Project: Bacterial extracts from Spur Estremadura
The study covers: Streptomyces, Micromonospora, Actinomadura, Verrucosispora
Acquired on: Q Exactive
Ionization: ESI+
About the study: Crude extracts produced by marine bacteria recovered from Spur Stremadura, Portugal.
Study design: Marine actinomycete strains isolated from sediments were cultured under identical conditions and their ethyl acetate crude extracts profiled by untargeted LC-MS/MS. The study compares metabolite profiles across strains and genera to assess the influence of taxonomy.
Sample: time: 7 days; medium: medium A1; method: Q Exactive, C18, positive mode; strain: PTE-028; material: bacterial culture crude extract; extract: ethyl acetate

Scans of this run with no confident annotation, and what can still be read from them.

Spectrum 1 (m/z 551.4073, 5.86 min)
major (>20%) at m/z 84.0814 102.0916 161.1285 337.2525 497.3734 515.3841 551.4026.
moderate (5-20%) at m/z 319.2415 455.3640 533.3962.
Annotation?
Ion C31H55N2O6+, likely [M+H]+ of C31H54N2O6; structure open. Likely class: Steroids and steroid derivatives. (p = 0.86).
Structure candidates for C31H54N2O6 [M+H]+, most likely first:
- Murecholamide, CC(=O)N(O)CCCCCNC(=O)CCC(C)C1CCC2C3C(O)CC4CC(O)CCC4(C)C3CC(O)C12C (0.44)
- none of these (0.56)
Peak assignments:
- m/z 551.4026 C31H55N2O6+ (precursor)
- m/z 533.3962 C31H53N2O5+ (loss of H2O)
- m/z 515.3841 C31H51N2O4+ (loss of 2 H2O)
- m/z 497.3734 C31H49N2O3+ (loss of 3 H2O)
- m/z 455.3640 C29H47N2O2+ (loss of C2H8O4)
- m/z 161.1285 C7H17N2O2+
- m/z 102.0916 C5H12NO+
- m/z 84.0814 C5H10N+

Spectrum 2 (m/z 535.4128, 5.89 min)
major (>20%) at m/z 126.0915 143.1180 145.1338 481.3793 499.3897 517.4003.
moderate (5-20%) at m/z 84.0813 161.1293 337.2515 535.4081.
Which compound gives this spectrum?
Ion C31H55N2O5+, likely [M+H]+ of C31H54N2O5; structure open. (p = 0.80).
Structure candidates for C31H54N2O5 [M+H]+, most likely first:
- N-acetyl-cadaverine-CA, CC(=O)NCCCCCNC(=O)CCC(C)C1CCC2C3C(O)CC4CC(O)CCC4(C)C3CC(O)C12C (in silico) (0.10)
- none of these (0.90)
Peak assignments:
- m/z 535.4081 C31H55N2O5+ (precursor)
- m/z 517.4003 C31H53N2O4+ (loss of H2O)
- m/z 499.3897 C31H51N2O3+ (loss of 2 H2O)
- m/z 481.3793 C31H49N2O2+ (loss of 3 H2O)
- m/z 161.1293 C7H17N2O2+
- m/z 145.1338 C7H17N2O+
- m/z 143.1180 C7H15N2O+
- m/z 126.0915 C7H12NO+
- m/z 84.0813 C5H10N+

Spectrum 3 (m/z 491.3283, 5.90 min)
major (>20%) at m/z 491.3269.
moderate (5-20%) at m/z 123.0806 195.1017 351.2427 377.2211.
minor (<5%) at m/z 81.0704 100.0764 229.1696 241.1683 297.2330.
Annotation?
Fragments with one fitting formula: 123.0806 C8H11O+, 100.0764 C5H10NO+, 81.0704 C6H9+. Tentative formulas, best first: C31H43N2O3+ 0.09.

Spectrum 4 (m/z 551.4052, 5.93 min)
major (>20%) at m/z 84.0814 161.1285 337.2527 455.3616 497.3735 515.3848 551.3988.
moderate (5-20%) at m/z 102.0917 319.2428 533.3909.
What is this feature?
Mass differences fit 2 H2O to 515.3848, 3 H2O to 497.3735. Fragments with one fitting formula: 102.0917 C5H12NO+, 84.0814 C5H10N+. Commonly read as 84.0814 (lysine or pipecolate immonium), though other structures fit.

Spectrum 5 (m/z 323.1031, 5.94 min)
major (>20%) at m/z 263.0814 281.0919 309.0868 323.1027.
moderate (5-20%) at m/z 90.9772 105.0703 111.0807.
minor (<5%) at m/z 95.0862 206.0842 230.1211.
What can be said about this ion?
[M+H]+ of C18H14N2O4; best candidate, uncertain: COC(=O)c1cc2c([nH]c3ccccc32)c(-c2ccc(CO)o2)n1. (p = 0.63).
Structure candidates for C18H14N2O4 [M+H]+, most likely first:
- COC(=O)c1cc2c([nH]c3ccccc32)c(-c2ccc(CO)o2)n1 (0.63)
- none of these (0.37)
Peak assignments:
- m/z 323.1027 C18H15N2O4+ (precursor)
- m/z 309.0868 C17H13N2O4+ (loss of CH2)
- m/z 281.0919 C16H13N2O3+ (loss of C2H2O)
- m/z 263.0814 C16H11N2O2+ (loss of C2H4O2)
- m/z 105.0703 C8H9+

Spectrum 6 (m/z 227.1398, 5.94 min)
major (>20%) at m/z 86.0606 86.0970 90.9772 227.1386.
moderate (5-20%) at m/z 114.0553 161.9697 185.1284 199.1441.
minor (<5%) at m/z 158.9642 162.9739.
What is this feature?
[M+H]+ of C11H18N2O3; a weak lead is cyclo(L-Leu-L-4-Hyp), CC(C)CC1NC(=O)C2CC(O)CN2C1=O or something close to it. (p = 0.55).
Structure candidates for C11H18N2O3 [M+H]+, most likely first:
- cyclo(L-Leu-L-4-Hyp), CC(C)CC1NC(=O)C2CC(O)CN2C1=O (0.09)
- CCC(C)C1NC(=O)C2CC(O)CN2C1=O (0.03)
- none of these (0.88)
Peak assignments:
- m/z 227.1386 C11H19N2O3+ (precursor)
- m/z 199.1441 C10H19N2O2+ (loss of CO)
- m/z 185.1284 C9H17N2O2+ (loss of C2H2O)
- m/z 114.0553 C5H8NO2+ (loss of C6H11NO)
- m/z 86.0970 C5H12N+ (loss of C6H7NO3)
- m/z 86.0606 C4H8NO+ (loss of C7H11NO2)

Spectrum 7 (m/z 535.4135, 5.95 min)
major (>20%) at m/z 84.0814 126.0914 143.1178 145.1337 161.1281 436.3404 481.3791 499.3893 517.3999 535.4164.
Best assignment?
Fragments with one fitting formula: 84.0814 C5H10N+. Commonly read as 84.0814 (lysine or pipecolate immonium), though other structures fit. Tentative formulas, best first: C31H55N2O5+ 0.34.

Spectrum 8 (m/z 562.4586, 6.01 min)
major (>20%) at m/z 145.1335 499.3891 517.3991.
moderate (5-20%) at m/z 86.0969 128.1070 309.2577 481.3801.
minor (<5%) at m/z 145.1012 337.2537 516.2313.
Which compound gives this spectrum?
Mass differences fit C2H7N to 517.3991. Fragments with one fitting formula: 86.0969 C5H12N+. Commonly read as 86.0969 (leucine or isoleucine immonium), though other structures fit. Tentative formulas, best first: C33H60N3O4+ 0.36.

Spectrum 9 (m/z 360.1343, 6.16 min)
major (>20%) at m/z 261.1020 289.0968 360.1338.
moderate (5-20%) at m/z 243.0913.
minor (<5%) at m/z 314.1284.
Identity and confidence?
Ion C21H18N3O3+, likely [M+H]+ of C21H17N3O3; structure open. (p = 0.89).
Structure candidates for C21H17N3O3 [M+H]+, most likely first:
- CC(NC(=O)c1cc2c([nH]c3ccccc32)c(-c2ccccc2)n1)C(=O)O (0.48)
- none of these (0.52)
Peak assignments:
- m/z 360.1338 C21H18N3O3+ (precursor)
- m/z 289.0968 C18H13N2O2+ (loss of C3H5NO)
- m/z 261.1020 C17H13N2O+ (loss of C4H5NO2)
- m/z 243.0913 C17H11N2+ (loss of C4H7NO3)

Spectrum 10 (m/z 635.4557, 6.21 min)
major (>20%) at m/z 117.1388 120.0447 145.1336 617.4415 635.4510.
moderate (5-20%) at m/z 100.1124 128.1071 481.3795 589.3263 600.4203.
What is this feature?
Mass differences fit H2O + NH3 to 600.4203. Fragments with one fitting formula: 117.1388 C6H17N2+, 100.1124 C6H14N+.

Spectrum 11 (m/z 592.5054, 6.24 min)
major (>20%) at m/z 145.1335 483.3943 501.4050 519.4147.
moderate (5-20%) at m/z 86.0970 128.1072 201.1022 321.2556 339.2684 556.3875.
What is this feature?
Tentative composition C35H66N3O4+. This scan alone may not settle the call. Some main peaks are unassigned, so the spectrum may be mixed.

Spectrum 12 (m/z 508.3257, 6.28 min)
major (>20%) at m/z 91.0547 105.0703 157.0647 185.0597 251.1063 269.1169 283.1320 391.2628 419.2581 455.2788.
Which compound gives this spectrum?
Fragments with one fitting formula: 105.0703 C8H9+, 91.0547 C7H7+. Commonly read as 91.0547 (benzyl or tropylium), though other structures fit.

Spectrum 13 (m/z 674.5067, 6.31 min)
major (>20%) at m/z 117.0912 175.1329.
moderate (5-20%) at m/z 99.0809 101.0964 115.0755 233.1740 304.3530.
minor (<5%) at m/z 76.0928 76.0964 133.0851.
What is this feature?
[M+NH4]+ of C33H68O12; best candidate, uncertain: PPG (11), CC(O)COC(C)COC(C)COC(C)COC(C)COC(C)COC(C)COC(C)COC(C)COC(C)COC(C)CO. (p = 0.70).
Structure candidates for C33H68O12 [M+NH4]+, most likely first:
- PPG (11), CC(O)COC(C)COC(C)COC(C)COC(C)COC(C)COC(C)COC(C)COC(C)COC(C)COC(C)CO (0.70)
- none of these (0.30)
Peak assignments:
- m/z 233.1740 C12H25O4+
- m/z 175.1329 C9H19O3+
- m/z 117.0912 C6H13O2+
- m/z 115.0755 C6H11O2+
- m/z 101.0964 C6H13O+
- m/z 99.0809 C6H11O+

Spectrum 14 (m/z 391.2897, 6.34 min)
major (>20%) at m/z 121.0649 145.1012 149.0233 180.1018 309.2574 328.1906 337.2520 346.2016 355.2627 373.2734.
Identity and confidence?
Fragments with one fitting formula: 145.1012 C11H13+.

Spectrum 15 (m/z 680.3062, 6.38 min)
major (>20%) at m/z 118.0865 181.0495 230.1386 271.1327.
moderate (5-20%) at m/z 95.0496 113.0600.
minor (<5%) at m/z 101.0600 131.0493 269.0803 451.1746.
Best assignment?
Fragments with one fitting formula: 118.0865 C5H12NO2+, 113.0600 C6H9O2+, 95.0496 C6H7O+. Tentative formulas, best first: C37H46NO11+ 0.39.

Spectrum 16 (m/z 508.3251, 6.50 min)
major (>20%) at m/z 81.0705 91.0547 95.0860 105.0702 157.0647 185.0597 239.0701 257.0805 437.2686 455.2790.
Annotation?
Fragments with one fitting formula: 105.0702 C8H9+, 95.0860 C7H11+, 91.0547 C7H7+, 81.0705 C6H9+. Commonly read as 91.0547 (benzyl or tropylium), though other structures fit. Tentative formulas, best first: C28H46NO7+ 0.41.

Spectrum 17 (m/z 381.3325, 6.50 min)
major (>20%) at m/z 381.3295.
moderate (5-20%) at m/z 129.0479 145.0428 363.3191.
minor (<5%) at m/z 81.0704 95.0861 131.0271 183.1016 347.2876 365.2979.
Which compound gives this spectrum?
Fragments with one fitting formula: 95.0861 C7H11+, 81.0704 C6H9+.

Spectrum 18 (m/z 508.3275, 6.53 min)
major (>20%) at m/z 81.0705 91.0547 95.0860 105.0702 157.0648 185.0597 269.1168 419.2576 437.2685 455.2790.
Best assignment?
Tentative formulas, best first: C28H46NO7+ 0.71. Under C28H46NO7+: fragment formulas: 455.2790 C28H39O5+, 437.2685 C28H37O4+, 419.2576 C28H35O3+, 269.1168 C17H17O3+, 185.0597 C12H9O2+, 157.0648 C11H9O+, 105.0702 C8H9+, 95.0860 C7H11+, 91.0547 C7H7+, 81.0705 C6H9+.

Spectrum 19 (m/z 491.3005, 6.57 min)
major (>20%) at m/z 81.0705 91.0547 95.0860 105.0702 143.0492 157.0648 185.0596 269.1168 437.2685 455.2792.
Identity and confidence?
Ion C28H43O7+, likely [M+H]+ of C28H42O7; structure open. (p = 0.82).
Peak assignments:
- m/z 455.2792 C28H39O5+ (loss of 2 H2O)
- m/z 437.2685 C28H37O4+ (loss of 3 H2O)
- m/z 269.1168 C17H17O3+
- m/z 185.0596 C12H9O2+
- m/z 157.0648 C11H9O+
- m/z 143.0492 C10H7O+
- m/z 105.0702 C8H9+
- m/z 95.0860 C7H11+
- m/z 91.0547 C7H7+
- m/z 81.0705 C6H9+

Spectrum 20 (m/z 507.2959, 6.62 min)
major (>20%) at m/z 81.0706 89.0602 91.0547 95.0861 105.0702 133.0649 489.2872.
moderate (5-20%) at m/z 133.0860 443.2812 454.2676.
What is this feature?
Ion C28H43O8+, likely [M+H]+ of C28H42O8; structure open. (p = 0.81).
Peak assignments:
- m/z 489.2872 C28H41O7+ (loss of H2O)
- m/z 443.2812 C27H39O5+ (loss of CH2O2 + H2O)
- m/z 133.0649 C9H9O+
- m/z 105.0702 C8H9+
- m/z 95.0861 C7H11+
- m/z 91.0547 C7H7+
- m/z 81.0706 C6H9+

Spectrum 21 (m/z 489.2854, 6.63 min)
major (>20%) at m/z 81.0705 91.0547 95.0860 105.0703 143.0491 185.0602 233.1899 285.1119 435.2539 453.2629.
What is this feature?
Tentative composition C28H41O7+. (p = 0.78).
Peak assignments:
- m/z 453.2629 C28H37O5+ (loss of 2 H2O)
- m/z 435.2539 C28H35O4+ (loss of 3 H2O)
- m/z 285.1119 C17H17O4+
- m/z 233.1899 C16H25O+
- m/z 185.0602 C12H9O2+
- m/z 143.0491 C10H7O+
- m/z 105.0703 C8H9+
- m/z 95.0860 C7H11+
- m/z 91.0547 C7H7+
- m/z 81.0705 C6H9+

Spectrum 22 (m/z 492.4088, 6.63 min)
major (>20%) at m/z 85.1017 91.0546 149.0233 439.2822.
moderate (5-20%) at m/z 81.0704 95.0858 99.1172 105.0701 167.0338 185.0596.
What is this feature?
Fragments with one fitting formula: 105.0701 C8H9+, 99.1172 C7H15+, 95.0858 C7H11+, 91.0546 C7H7+, 85.1017 C6H13+, 81.0704 C6H9+. Commonly read as 91.0546 (benzyl or tropylium), though other structures fit.

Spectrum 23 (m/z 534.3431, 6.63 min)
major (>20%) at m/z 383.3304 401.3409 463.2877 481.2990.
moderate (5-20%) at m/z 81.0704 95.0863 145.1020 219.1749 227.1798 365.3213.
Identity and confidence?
Ion C27H52NO7S+, likely [M+NH4]+ of C27H48O7S; structure open.

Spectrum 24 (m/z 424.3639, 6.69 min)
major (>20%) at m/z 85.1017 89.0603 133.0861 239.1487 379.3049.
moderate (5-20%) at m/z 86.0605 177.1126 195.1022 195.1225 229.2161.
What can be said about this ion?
[M+NH4]+ of C22H46O6; a weak lead is Laureth-5, CCCCCCCCCCCCOCCOCCOCCOCCOCCO or something close to it. Likely class: Organooxygen compounds. (p = 0.68).
Structure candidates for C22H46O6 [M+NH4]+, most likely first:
- Laureth-5, CCCCCCCCCCCCOCCOCCOCCOCCOCCO (0.68)
- CCCCCCCC(C)CCCOCCOCCOCCOCCOCCO (0.03)
- CCCCCCCCC(C)CCOCCOCCOCCOCCOCCO (0.03)
- none of these (0.26)
Peak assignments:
- m/z 379.3049 C20H43O6+ (loss of C2H7N)
- m/z 239.1487 C10H23O6+ (loss of C12H27N)
- m/z 229.2161 C14H29O2+ (loss of C8H21NO4)
- m/z 195.1225 C8H19O5+
- m/z 85.1017 C6H13+

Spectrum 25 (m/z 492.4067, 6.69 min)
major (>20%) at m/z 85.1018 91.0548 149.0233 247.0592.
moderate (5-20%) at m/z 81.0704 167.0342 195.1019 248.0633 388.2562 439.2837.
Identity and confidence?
Tentative composition C30H54NO4+. This scan alone may not settle the call. (p = 0.71).
Structure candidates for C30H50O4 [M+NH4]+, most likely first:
- Diundecyl phthalate, CCCCCCCCCCCOC(=O)c1ccccc1C(=O)OCCCCCCCCCCC (0.23)
- bis(9-methyldecyl) benzene-1,2-dicarboxylate, CC(C)CCCCCCCCOC(=O)c1ccccc1C(=O)OCCCCCCCCC(C)C (0.04)
- bis(2-methyldecyl) benzene-1,2-dicarboxylate, CCCCCCCCC(C)COC(=O)c1ccccc1C(=O)OCC(C)CCCCCCCC (0.03)
- none of these (0.70)
Peak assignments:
- m/z 195.1019 C11H15O3+
- m/z 167.0342 C8H7O4+
- m/z 149.0233 C8H5O3+
- m/z 91.0548 C7H7+
- m/z 85.1018 C6H13+
- m/z 81.0704 C6H9+

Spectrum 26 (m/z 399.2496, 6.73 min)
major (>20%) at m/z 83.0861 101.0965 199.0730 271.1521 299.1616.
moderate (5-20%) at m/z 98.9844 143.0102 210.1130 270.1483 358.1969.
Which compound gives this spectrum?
Likely Tri(butoxyethyl)phosphate, CCCCOCCOP(=O)(OCCOCCCC)OCCOCCCC (C18H39O7P, [M+H]+). (p = 0.90).
Structure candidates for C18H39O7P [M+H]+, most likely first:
- Tri(butoxyethyl)phosphate, CCCCOCCOP(=O)(OCCOCCCC)OCCOCCCC (0.90)
- none of these (0.10)
Peak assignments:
- m/z 299.1616 C12H28O6P+ (piece *OP(=O)(OCCOCCCC)OCCOCCCC)
- m/z 199.0730 C6H16O5P+
- m/z 143.0102 C2H8O5P+
- m/z 101.0965 C6H13O+ (piece *CCOCCCC)
- m/z 98.9844 H4O4P+
- m/z 83.0861 C6H11+

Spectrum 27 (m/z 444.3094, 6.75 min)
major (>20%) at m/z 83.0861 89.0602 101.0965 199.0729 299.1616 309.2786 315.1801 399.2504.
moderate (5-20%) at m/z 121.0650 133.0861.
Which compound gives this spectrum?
Tentative composition C20H47NO7P+. This scan alone may not settle the call. (p = 0.77).
Peak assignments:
- m/z 399.2504 C18H40O7P+ (loss of C2H7N)
- m/z 299.1616 C12H28O6P+ (loss of C8H19NO)
- m/z 199.0729 C6H16O5P+
- m/z 133.0861 C6H13O3+
- m/z 121.0650 C8H9O+
- m/z 101.0965 C6H13O+
- m/z 89.0602 C4H9O2+
- m/z 83.0861 C6H11+

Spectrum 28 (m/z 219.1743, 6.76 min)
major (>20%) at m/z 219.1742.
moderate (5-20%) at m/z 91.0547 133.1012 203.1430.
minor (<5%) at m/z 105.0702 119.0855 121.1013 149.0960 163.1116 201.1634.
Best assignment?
[M+H-H2O]+ of C15H24O2; best candidate, uncertain: 3,5-Di-tert-butyl-4-hydroxybenzyl alcohol, CC(C)(C)c1cc(CO)cc(C(C)(C)C)c1O. Likely class: Benzene and substituted derivatives. (p = 0.61).
Structure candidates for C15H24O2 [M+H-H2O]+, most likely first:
- 3,5-Di-tert-butyl-4-hydroxybenzyl alcohol, CC(C)(C)c1cc(CO)cc(C(C)(C)C)c1O (0.61)
- 2,6-di-tert-butyl-4-methoxyphenol, COc1cc(C(C)(C)C)c(O)c(C(C)(C)C)c1 (0.03)
- none of these (0.36)
Peak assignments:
- m/z 219.1742 C15H23O+ (precursor)
- m/z 203.1430 C14H19O+ (loss of CH4)
- m/z 201.1634 C15H21+ (loss of H2O)
- m/z 163.1116 C11H15O+ (loss of C4H8)
- m/z 149.0960 C10H13O+ (loss of C5H10)
- m/z 133.1012 C10H13+ (loss of C5H10O)
- m/z 121.1013 C9H13+ (loss of C6H10O)
- m/z 119.0855 C9H11+ (loss of C6H12O)
- m/z 105.0702 C8H9+ (loss of C7H14O)
- m/z 91.0547 C7H7+ (loss of C8H16O)

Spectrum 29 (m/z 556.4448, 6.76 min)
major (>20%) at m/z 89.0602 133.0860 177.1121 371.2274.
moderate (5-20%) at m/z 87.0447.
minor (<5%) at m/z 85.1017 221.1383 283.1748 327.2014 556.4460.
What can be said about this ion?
[M+NH4]+ of C28H58O9; probably Octaethylene glycol monododecyl ether, CCCCCCCCCCCCOCCOCCOCCOCCOCCOCCOCCOCCO or a near isomer. Likely class: Organooxygen compounds. (p = 0.75).
Structure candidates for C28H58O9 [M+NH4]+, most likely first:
- Octaethylene glycol monododecyl ether, CCCCCCCCCCCCOCCOCCOCCOCCOCCOCCOCCOCCO (0.75)
- none of these (0.25)
Peak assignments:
- m/z 556.4460 C28H62NO9+ (precursor)
- m/z 371.2274 C16H35O9+ (loss of C12H27N)
- m/z 283.1748 C12H27O7+
- m/z 177.1121 C8H17O4+
- m/z 133.0860 C6H13O3+
- m/z 89.0602 C4H9O2+
- m/z 87.0447 C4H7O2+

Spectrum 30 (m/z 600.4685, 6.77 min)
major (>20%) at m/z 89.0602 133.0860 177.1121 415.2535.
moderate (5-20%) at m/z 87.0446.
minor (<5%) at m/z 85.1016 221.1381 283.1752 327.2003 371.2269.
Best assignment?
[M+NH4]+ of C30H62O10; probably Polidocanol, CCCCCCCCCCCCOCCOCCOCCOCCOCCOCCOCCOCCOCCO or a near isomer. Likely class: Organooxygen compounds. (p = 0.72).
Structure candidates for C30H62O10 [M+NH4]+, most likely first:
- Polidocanol, CCCCCCCCCCCCOCCOCCOCCOCCOCCOCCOCCOCCOCCO (0.72)
- none of these (0.28)
Peak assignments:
- m/z 415.2535 C18H39O10+ (loss of C12H27N)
- m/z 221.1381 C10H21O5+
- m/z 177.1121 C8H17O4+
- m/z 133.0860 C6H13O3+
- m/z 89.0602 C4H9O2+
- m/z 87.0446 C4H7O2+

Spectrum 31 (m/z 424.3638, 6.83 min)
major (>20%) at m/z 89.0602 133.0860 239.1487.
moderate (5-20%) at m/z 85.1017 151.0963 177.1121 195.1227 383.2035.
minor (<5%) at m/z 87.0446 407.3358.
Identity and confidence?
[M+NH4]+ of C22H46O6; probably Laureth-5, CCCCCCCCCCCCOCCOCCOCCOCCOCCO or a near isomer. Likely class: Organooxygen compounds. (p = 0.77).
Structure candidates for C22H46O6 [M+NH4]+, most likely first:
- Laureth-5, CCCCCCCCCCCCOCCOCCOCCOCCOCCO (0.48)
- CCCCCCCCCCC(C)OCCOCCOCCOCCOCCO (0.17)
- CCCCCCCCCC(CC)OCCOCCOCCOCCOCCO (0.09)
- CCCCCCCC(CCCC)OCCOCCOCCOCCOCCO (0.04)
- none of these (0.22)
Peak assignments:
- m/z 239.1487 C10H23O6+ (loss of C12H27N)
- m/z 195.1227 C8H19O5+
- m/z 151.0963 C6H15O4+
- m/z 85.1017 C6H13+

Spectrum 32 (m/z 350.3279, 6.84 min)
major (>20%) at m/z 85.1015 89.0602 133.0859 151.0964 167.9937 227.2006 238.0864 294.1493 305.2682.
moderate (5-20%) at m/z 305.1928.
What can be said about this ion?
Ion C19H44NO4+, likely [M+NH4]+ of C19H40O4; structure open. This scan alone may not settle the call. (p = 0.75).
Structure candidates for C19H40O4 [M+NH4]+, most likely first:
- 2-[2-(2-tridecoxyethoxy)ethoxy]ethanol, CCCCCCCCCCCCCOCCOCCOCCO (0.40)
- none of these (0.60)
Peak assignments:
- m/z 305.2682 C17H37O4+ (loss of C2H7N)
- m/z 151.0964 C6H15O4+ (loss of C13H29N)
- m/z 85.1015 C6H13+

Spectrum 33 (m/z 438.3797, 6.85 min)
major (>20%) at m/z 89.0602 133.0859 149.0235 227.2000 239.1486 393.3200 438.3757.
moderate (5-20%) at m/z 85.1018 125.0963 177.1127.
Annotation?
[M+NH4]+ of C23H48O6; a weak lead is 2-[2-[2-[2-(2-tridecoxyethoxy)ethoxy]ethoxy]ethoxy]ethanol, CCCCCCCCCCCCCOCCOCCOCCOCCOCCO or something close to it. Likely class: Organooxygen compounds. (p = 0.52).
Structure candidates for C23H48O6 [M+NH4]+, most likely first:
- 2-[2-[2-[2-(2-tridecoxyethoxy)ethoxy]ethoxy]ethoxy]ethanol, CCCCCCCCCCCCCOCCOCCOCCOCCOCCO (0.44)
- none of these (0.56)
Peak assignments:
- m/z 438.3757 C23H52NO6+ (precursor)
- m/z 393.3200 C21H45O6+ (loss of C2H7N)
- m/z 239.1486 C10H23O6+ (loss of C13H29N)
- m/z 227.2000 C14H27O2+
- m/z 125.0963 C8H13O+
- m/z 85.1018 C6H13+

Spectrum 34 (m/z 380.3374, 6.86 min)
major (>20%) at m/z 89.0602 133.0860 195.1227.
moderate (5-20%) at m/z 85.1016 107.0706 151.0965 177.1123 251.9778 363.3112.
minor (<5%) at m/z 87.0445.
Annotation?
[M+NH4]+ of C20H42O5; a weak lead is 3,6,9,12-Tetraoxatetracosan-1-ol, CCCCCCCCCCCCOCCOCCOCCOCCO or something close to it. Likely class: Organooxygen compounds. (p = 0.68).
Structure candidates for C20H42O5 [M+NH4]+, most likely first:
- 3,6,9,12-Tetraoxatetracosan-1-ol, CCCCCCCCCCCCOCCOCCOCCOCCO (0.68)
- 2-[2-[2-(2-dodecan-2-yloxyethoxy)ethoxy]ethoxy]ethanol, CCCCCCCCCCC(C)OCCOCCOCCOCCO (0.09)
- 2-[2-[2-(2-dodecan-3-yloxyethoxy)ethoxy]ethoxy]ethanol, CCCCCCCCCC(CC)OCCOCCOCCOCCO (0.06)
- none of these (0.17)
Peak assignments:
- m/z 363.3112 C20H43O5+ (loss of NH3)
- m/z 195.1227 C8H19O5+ (loss of C12H27N)
- m/z 151.0965 C6H15O4+
- m/z 107.0706 C4H11O3+
- m/z 85.1016 C6H13+
